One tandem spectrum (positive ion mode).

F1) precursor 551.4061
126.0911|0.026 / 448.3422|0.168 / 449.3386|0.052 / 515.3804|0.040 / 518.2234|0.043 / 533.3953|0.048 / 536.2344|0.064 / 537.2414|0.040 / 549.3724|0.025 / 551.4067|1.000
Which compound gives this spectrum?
Ion formula probably C31H55N2O6+. tR 219 s.
Annotated peaks: 126.0911 C7H12NO+; 448.3422 C27H46NO4+; 449.3386 C26H45N2O4+; 533.3953 C31H53N2O5+ (loss of H2O); 551.4067 C31H55N2O6+ (precursor)

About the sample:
Organism: Mus musculus
Mass spectrometer: maXis
Material: cecum
Treatment: poly I:C, Streptococcus
Dataset: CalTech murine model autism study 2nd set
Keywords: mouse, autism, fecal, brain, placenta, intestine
